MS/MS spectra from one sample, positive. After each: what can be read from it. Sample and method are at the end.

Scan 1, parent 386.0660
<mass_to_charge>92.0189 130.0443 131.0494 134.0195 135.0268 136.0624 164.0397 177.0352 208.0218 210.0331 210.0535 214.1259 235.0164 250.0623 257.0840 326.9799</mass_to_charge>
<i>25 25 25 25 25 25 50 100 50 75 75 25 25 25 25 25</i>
Losses from the precursor: C6H8O6 to 210.0331. Tentative formulas, best first: C14H16N3O8S+ (90% of fragment height). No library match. Eluted at 410 s.

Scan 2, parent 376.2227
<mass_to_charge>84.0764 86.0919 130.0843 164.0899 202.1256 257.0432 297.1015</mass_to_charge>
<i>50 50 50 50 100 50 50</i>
Tentative composition C20H30N3O4+. This spectrum alone may not be enough to confirm it. Much of the strong signal is not assigned to this ion. The spectrum may be mixed. Eluted at 413 s.

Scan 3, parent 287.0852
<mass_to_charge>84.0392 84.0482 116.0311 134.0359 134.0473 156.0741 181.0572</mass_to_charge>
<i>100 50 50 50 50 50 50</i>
Tentative composition C9H16N2NaO7+. This ion alone may not settle the call. Eluted at 411 s.
Assigned peaks: 116.0311: C2H7NNaO3+; 181.0572: C6H10N2NaO3+

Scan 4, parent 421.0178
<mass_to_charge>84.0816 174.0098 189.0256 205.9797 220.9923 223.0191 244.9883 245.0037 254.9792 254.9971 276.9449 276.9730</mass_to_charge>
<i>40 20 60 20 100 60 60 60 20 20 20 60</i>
Losses from the precursor: C6H8O6 to 244.9883. Fragments with one fitting formula: 84.0816 C5H10N+. Possible markers: 84.0816 (lysine or pipecolate immonium). No confident formula. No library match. Eluted at 414 s.

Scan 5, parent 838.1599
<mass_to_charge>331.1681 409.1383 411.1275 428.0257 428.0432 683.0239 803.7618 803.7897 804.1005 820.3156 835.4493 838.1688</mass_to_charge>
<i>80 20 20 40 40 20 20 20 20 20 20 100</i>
Likely formula C25H42N7O17P3S ([M+H]+, ion C25H43N7O17P3S+). The spectrum may be mixed. Eluted at 410 s.
Chance of each structure for C25H42N7O17P3S [M+H]+: butanoyl-CoA, CCCC(=O)SCCNC(=O)CCNC(=O)C(O)C(C)(C)COP(=O)(O)OP(=O)(O)OCC1OC(n2cnc3c(N)ncnc32)C(O)C1OP(=O)(O)O, p=43%; Isobutyryl coenzyme A, CC(C)C(=O)SCCNC(=O)CCNC(=O)C(O)C(C)(C)COP(=O)(O)OP(=O)(O)OCC1OC(n2cnc3c(N)ncnc32)C(O)C1OP(=O)(O)O, p=12%; something else, p=45%

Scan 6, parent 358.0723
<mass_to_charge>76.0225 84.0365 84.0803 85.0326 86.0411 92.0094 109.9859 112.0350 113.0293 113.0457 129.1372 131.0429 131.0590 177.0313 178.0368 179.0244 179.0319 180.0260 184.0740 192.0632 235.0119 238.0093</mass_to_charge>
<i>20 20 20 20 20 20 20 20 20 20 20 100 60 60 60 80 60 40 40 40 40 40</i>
Fragments with one fitting formula: 129.1372 C7H17N2+, 84.0803 C5H10N+. Possible markers: 84.0803 (lysine or pipecolate immonium). No confident formula. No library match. Eluted at 415 s.

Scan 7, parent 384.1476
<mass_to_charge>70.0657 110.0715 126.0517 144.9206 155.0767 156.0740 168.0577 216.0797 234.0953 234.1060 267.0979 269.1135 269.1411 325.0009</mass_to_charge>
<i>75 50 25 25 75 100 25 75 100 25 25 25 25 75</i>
The ion is C14H26NO11+. This scan alone may not settle the call. The spectrum may be mixed. Eluted at 410 s.

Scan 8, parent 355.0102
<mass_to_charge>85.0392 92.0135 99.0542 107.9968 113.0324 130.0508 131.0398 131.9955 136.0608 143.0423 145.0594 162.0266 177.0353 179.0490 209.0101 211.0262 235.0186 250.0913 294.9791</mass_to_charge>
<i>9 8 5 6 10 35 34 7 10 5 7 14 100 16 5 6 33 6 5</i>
Fragments with one fitting formula: 145.0594 C5H9N2O3+, 85.0392 C3H5N2O+. No confident formula. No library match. Eluted at 413 s.

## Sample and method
Organism: Homo sapiens
MS platform: ABI Sciex 6600 TripleTOF
Material: Cultured cells
Strain: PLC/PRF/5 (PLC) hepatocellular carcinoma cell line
Genotype: wild type
Sample: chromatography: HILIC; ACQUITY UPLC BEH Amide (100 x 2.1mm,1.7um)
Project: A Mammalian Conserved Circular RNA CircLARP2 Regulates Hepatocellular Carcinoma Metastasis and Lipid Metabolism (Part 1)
